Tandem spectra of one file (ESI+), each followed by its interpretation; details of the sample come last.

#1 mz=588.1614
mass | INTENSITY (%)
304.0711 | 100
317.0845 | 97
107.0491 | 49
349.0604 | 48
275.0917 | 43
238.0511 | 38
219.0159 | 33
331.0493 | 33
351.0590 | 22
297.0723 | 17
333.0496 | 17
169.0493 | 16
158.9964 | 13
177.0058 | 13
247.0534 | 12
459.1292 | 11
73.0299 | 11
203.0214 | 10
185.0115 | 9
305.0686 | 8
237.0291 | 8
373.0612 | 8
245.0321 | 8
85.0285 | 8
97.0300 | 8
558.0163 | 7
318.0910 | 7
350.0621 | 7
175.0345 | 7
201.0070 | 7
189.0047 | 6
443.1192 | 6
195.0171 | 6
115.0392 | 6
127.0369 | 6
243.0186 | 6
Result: Fragments with one fitting formula: 169.0493 C8H9O4+, 115.0392 C5H7O3+, 107.0491 C7H7O+, 85.0285 C4H5O2+. RT 208 s.

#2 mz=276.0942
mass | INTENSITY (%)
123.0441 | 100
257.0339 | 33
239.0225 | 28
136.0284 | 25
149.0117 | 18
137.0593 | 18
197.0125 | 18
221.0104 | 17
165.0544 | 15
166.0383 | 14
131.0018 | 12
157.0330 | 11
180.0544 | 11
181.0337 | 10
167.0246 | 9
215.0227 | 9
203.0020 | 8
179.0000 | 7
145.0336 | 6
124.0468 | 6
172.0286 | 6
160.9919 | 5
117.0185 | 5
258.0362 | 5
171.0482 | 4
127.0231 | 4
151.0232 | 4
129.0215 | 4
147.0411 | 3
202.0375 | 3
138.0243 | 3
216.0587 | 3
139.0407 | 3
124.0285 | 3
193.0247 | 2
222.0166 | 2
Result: Reads as calcium adduct ion (CaC10H22NO3S+). RT 229 s.

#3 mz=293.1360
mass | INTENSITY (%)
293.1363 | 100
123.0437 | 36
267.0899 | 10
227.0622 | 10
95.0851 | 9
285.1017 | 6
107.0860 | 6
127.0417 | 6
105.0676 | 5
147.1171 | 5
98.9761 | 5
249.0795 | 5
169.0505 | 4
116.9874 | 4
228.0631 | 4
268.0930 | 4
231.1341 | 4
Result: The ion is C14H22NaO5+. Another ion of the same compound would help confirm this. RT 239 s.

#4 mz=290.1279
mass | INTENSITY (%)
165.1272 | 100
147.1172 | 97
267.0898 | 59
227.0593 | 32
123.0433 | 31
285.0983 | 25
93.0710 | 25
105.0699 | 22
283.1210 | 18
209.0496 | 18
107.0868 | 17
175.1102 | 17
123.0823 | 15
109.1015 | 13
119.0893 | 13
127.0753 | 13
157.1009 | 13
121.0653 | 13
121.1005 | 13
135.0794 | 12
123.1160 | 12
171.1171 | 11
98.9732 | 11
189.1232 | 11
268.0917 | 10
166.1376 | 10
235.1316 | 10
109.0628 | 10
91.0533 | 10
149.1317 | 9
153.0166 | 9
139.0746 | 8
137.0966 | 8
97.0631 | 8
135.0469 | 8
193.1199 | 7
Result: Fragments with one fitting formula: 171.1171 C13H15+, 157.1009 C12H13+, 147.1172 C11H15+, 127.0753 C7H11O2+, 121.1005 C9H13+, 109.1015 C8H13+, 105.0699 C8H9+. RT 240 s.

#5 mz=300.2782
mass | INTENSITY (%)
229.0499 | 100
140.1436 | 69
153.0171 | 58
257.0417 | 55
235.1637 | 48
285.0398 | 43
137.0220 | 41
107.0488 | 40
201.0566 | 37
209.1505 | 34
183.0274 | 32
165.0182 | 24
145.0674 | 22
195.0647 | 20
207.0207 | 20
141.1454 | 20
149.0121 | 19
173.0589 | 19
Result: Not annotated. RT 245 s.

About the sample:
Source given for the study: food metagenome
MS platform: maXis
Preparation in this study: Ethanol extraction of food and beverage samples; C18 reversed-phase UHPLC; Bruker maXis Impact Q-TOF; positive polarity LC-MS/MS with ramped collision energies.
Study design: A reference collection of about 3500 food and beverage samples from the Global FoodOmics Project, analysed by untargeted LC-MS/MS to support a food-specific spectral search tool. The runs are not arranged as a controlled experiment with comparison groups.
Extract: ethanol
Material: food and beverage
Method: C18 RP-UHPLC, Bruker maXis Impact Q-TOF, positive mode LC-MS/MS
Project: Global Foodomics dataset 3500
Keywords: food
